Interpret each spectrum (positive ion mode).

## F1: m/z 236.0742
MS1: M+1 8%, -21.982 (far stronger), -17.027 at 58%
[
219.048: 100 C12H11O2S+
141.002: 13
118.016: 8
59.077: 8
]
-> Ion formula probably C12H14NO2S+. Eluted at 0.1 min. CE 30.

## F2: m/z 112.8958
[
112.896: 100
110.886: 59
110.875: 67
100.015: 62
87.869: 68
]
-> Reads as inorganic or metal-containing ion. Eluted at 0.2 min. CE 30.

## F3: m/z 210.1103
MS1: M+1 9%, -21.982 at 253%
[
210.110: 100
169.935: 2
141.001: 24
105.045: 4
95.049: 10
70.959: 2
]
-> Ion formula C9H17NNaO3+; adduct and structure open. Another ion of the same compound would help confirm this. Eluted at 0.2 min. CE 30.

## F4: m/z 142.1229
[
142.121: 20 C8H16NO+ precursor
114.091: 25 C6H12NO+
113.964: 25
110.946: 16
97.101: 27 C7H13+
90.948: 18
82.069: 16
70.065: 100 C4H8N+
54.993: 14
]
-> Ion formula C8H16NO+; adduct and structure open. This scan alone may not settle the call. The spectrum may be mixed. Eluted at 0.2 min. CE 30.
Chance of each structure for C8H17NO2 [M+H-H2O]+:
- Pregabalin, CC(C)CC(CN)CC(=O)O, p=0.15
- not listed, p=0.85

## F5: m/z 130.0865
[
84.045: 100 C4H6NO+
74.097: 15 C4H12N+
57.070: 11 C4H9+
]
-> Tentatively Pipecolic acid, O=C(O)C1CCCCN1 (C6H11NO2, [M+H]+). Likely class: Carboxylic acids and derivatives. The spectrum may be mixed. Eluted at 0.2 min. CE 30.
Chance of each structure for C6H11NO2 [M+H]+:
- Pipecolic acid, O=C(O)C1CCCCN1, p=0.62
- not listed, p=0.38

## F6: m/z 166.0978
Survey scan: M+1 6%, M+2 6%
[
166.098: 36 C8H12N3O+ precursor
125.071: 7 C6H9N2O+
124.087: 100 C6H10N3+
120.081: 14
]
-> Ion C8H12N3O+, likely [M+H]+ of C8H11N3O; structure open. Eluted at 0.2 min. CE 30.

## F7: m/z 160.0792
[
160.079: 70 C7H14NOS+ precursor
142.996: 44
115.058: 18 C6H11S+
105.045: 26
96.081: 100 C6H10N+
95.049: 73 C6H7O+
69.070: 32 C5H9+
67.055: 26 C5H7+
65.006: 17 CH5OS+
53.039: 15 C4H5+
]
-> Tentatively 6-methylsulfinylhexanenitrile, C[S+]([O-])CCCCCC#N or a related isomer (C7H13NOS, [M+H]+). Eluted at 0.2 min. CE 30.
Chance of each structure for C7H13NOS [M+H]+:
- 6-methylsulfinylhexanenitrile, C[S+]([O-])CCCCCC#N, p=0.37
- 6-(methylthio)hexanenitrile oxide, CSCCCCCC#[N+][O-], p=0.07
- not listed, p=0.56

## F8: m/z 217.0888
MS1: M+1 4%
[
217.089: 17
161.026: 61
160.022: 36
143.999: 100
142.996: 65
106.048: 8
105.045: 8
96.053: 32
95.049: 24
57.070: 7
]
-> Reads as magnesium adduct ion (MgC4H16N3O4Na+). Eluted at 0.2 min. CE 30.

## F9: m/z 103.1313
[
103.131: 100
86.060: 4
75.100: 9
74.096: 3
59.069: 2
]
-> Ion formula C6H16N+; adduct and structure open. What was isolated is the M+1 isotope of that ion. Eluted at 0.2 min. CE 30.

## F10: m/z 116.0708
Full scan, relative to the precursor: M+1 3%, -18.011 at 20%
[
116.071: 24 C5H10NO2+ precursor
74.096: 4
70.065: 100 C4H8N+
]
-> Likely Proline, O=C(O)C1CCCN1 or a close isomer (C5H9NO2, [M+H]+). Likely class: Carboxylic acids and derivatives. Eluted at 0.2 min. CE 30.
Chance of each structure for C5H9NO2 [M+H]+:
- Proline, O=C(O)C1CCCN1, p=0.43
- 2-(prop-1-enylamino)acetic acid, CC=CNCC(=O)O, p=0.03
- not listed, p=0.54

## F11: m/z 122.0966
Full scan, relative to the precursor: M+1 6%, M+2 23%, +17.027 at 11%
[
122.097: 100 C8H12N+ precursor
107.073: 1 C7H9N+•
105.044: 1
79.054: 1 C6H7+
]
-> Ion C8H12N+, likely [M+H]+ of C8H11N; structure open. Eluted at 0.2 min. CE 30.
Chance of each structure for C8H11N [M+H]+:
- 2,5-Xylidine, Cc1ccc(C)c(N)c1, p=0.29
- 3,5-Xylidine, Cc1cc(C)cc(N)c1, p=0.07
- 2,4,6-Trimethylpyridine, Cc1cc(C)nc(C)c1, p=0.07
- not listed, p=0.57

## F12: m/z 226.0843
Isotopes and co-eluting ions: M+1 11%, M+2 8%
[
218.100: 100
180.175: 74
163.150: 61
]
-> Ion formula C9H17KNO3+; adduct and structure open. Another ion of the same compound would help confirm this. Eluted at 0.2 min. CE 30.

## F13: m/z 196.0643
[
196.065: 100 C6H14NO4S+ precursor
95.086: 17
84.044: 25 C4H6NO+
81.070: 16 C6H9+
]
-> Likely MES, O=S(=O)(O)CCN1CCOCC1 (C6H13NO4S, [M+H]+). This scan alone may not settle the call. The spectrum may be mixed. Eluted at 0.2 min. CE 30.
Chance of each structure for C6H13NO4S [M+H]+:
- MES, O=S(=O)(O)CCN1CCOCC1, p=0.88
- not listed, p=0.12

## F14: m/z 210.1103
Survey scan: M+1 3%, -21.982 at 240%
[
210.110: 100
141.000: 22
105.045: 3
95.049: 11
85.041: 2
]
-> Ion formula C9H17NNaO3+; adduct and structure open. Another ion of the same compound would help confirm this. Eluted at 0.2 min. CE 30.

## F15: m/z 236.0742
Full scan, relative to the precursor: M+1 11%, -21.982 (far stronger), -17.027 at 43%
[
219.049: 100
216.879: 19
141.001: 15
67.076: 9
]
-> Ion formula probably C12H14NO2S+. Eluted at 0.2 min. CE 30.

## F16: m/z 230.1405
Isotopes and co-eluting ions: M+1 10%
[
230.140: 100 C12H16N5+ precursor
189.113: 1 C10H13N4+
148.087: 2 C8H10N3+
124.087: 2 C6H10N3+
83.100: 1
62.060: 1
58.065: 1 C3H8N+
]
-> Ion formula C12H16N5+; adduct and structure open. This scan alone may not settle the call. Eluted at 0.2 min. CE 30.

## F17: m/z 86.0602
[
86.060: 100 C4H8NO+ precursor
69.034: 4 C4H5O+
58.065: 25 C3H8N+
]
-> Ion C4H8NO+, likely [M+H]+ of C4H7NO; structure open. Eluted at 0.2 min. CE 30.
Chance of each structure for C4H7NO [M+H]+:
- 2-Pyrrolidinone, OC1=NCCC1, p=0.17
- Methacrylamide, C=C(C)C(N)=O, p=0.07
- 3-ethylaziridin-2-one, CCC1NC1=O, p=0.05
- 3-iminobutan-2-one, CC(=N)C(C)=O, p=0.04
- not listed, p=0.67

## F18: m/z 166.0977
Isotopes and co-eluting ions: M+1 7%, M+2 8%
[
166.098: 39 C8H12N3O+ precursor
125.071: 8 C6H9N2O+
124.087: 100 C6H10N3+
120.081: 13
]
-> Ion C8H12N3O+, likely [M+H]+ of C8H11N3O; structure open. Eluted at 0.2 min. CE 30.

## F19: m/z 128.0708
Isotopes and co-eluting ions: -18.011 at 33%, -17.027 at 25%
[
128.071: 100 C6H10NO2+ precursor
100.076: 23 C5H10NO+
86.059: 13 C4H8NO+
82.065: 60 C5H8N+
]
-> Ion C6H10NO2+, likely [M+H]+ of C6H9NO2; structure open. Likely class: Carboxylic acids and derivatives. Eluted at 0.2 min. CE 30.

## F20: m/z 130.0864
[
84.045: 100 C4H6NO+
74.097: 14 C4H12N+
57.070: 15 C4H9+
]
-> Tentatively Pipecolic acid, O=C(O)C1CCCCN1 (C6H11NO2, [M+H]+). Likely class: Carboxylic acids and derivatives. The spectrum may be mixed. Eluted at 0.2 min. CE 30.
Chance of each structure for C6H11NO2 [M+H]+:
- Pipecolic acid, O=C(O)C1CCCCN1, p=0.63
- not listed, p=0.37

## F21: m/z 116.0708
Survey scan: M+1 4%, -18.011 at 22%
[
116.071: 28 C5H10NO2+ precursor
70.065: 100 C4H8N+
]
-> Ion C5H10NO2+, likely [M+H]+ of C5H9NO2; structure open. Likely class: Carboxylic acids and derivatives. Eluted at 0.3 min. CE 30.
Chance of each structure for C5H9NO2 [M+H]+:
- Proline, O=C(O)C1CCCN1, p=0.41
- not listed, p=0.59

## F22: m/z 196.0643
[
196.065: 100 C6H14NO4S+ precursor
95.086: 19
84.045: 23 C4H6NO+
81.070: 18 C6H9+
]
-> Likely MES, O=S(=O)(O)CCN1CCOCC1 (C6H13NO4S, [M+H]+). This scan alone may not settle the call. The spectrum may be mixed. Eluted at 0.3 min. CE 30.
Chance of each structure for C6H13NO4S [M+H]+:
- MES, O=S(=O)(O)CCN1CCOCC1, p=0.88
- not listed, p=0.12

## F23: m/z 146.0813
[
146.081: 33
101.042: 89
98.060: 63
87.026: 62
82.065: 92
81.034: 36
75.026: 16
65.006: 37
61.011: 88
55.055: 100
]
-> Tentatively N-Isobutyrylglycine, CC(C)C(=O)NCC(=O)O or a related isomer (C6H11NO3, [M+H]+). The spectrum may be mixed. Eluted at 0.3 min. CE 30.

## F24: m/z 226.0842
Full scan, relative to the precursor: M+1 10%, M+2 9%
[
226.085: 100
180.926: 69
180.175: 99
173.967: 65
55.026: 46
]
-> Ion formula C9H17KNO3+; adduct and structure open. Another ion of the same compound would help confirm this. Eluted at 0.3 min. CE 30.

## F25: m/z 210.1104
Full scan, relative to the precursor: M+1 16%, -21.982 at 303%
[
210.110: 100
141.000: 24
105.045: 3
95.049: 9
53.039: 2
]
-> Ion formula C9H17NNaO3+; adduct and structure open. Another ion of the same compound would help confirm this. Eluted at 0.3 min. CE 30.

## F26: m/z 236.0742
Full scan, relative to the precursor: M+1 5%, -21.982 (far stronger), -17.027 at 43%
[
219.048: 100 C12H11O2S+
217.801: 32
141.001: 14 C6H5O2S+
113.952: 8
65.913: 8
]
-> Ion formula C12H14NO2S+; adduct and structure open. This scan alone may not settle the call. Eluted at 0.3 min. CE 30.

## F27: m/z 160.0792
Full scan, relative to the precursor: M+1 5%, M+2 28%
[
160.079: 50 C7H14NOS+ precursor
142.996: 69
105.045: 38
96.081: 67 C6H10N+
95.049: 100 C6H7O+
79.054: 11 C6H7+
69.070: 25 C5H9+
67.054: 22 C5H7+
65.006: 11 CH5OS+
53.039: 21 C4H5+
]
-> Tentatively 6-methylsulfinylhexanenitrile, C[S+]([O-])CCCCCC#N or a related isomer (C7H13NOS, [M+H]+). Eluted at 0.3 min. CE 30.
Chance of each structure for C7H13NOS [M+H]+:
- 6-methylsulfinylhexanenitrile, C[S+]([O-])CCCCCC#N, p=0.37
- 6-(methylthio)hexanenitrile oxide, CSCCCCCC#[N+][O-], p=0.07
- not listed, p=0.56

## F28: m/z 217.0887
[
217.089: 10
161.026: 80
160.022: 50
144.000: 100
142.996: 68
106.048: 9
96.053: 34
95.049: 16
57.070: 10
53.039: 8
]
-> Reads as magnesium adduct ion (MgC4H16N3O4Na+). Eluted at 0.3 min. CE 30.

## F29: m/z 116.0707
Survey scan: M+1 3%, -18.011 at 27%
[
116.071: 20 C5H10NO2+ precursor
70.065: 100 C4H8N+
]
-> Tentatively Proline, O=C(O)C1CCCN1 or a related isomer (C5H9NO2, [M+H]+). Likely class: Carboxylic acids and derivatives. Eluted at 0.3 min. CE 30.
Chance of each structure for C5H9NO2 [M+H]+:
- Proline, O=C(O)C1CCCN1, p=0.45
- not listed, p=0.55

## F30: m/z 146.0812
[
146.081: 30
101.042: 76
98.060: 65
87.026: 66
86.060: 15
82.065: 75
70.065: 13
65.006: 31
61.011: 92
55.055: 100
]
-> Tentatively N-Isobutyrylglycine, CC(C)C(=O)NCC(=O)O or a related isomer (C6H11NO3, [M+H]+). The spectrum may be mixed. Eluted at 0.3 min. CE 30.

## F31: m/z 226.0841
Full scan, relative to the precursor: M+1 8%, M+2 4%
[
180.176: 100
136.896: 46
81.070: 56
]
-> Ion formula C9H17KNO3+; adduct and structure open. Another ion of the same compound would help confirm this. Eluted at 0.3 min. CE 30.

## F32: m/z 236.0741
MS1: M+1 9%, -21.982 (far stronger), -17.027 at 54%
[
219.048: 100 C12H11O2S+
185.945: 9
141.001: 15 C6H5O2S+
136.978: 9
]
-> Ion formula probably C12H14NO2S+. Eluted at 0.3 min. CE 30.

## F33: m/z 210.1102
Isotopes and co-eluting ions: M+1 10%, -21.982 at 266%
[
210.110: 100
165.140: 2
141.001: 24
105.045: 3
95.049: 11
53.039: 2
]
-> Ion formula C9H17NNaO3+; adduct and structure open. Another ion of the same compound would help confirm this. Eluted at 0.3 min. CE 30.

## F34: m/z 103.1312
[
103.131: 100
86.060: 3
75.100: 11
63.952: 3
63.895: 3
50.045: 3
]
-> Ion formula probably C6H16N+. What was isolated is the M+1 isotope of that ion. Eluted at 0.3 min. CE 30.

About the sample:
Organism or sample type: Arabidopsis thaliana
Acquired on: Thermo Q Exactive HF hybrid Orbitrap
This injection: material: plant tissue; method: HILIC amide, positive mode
Title: Arabidopsis Nit1 knockout metabolomics
Repository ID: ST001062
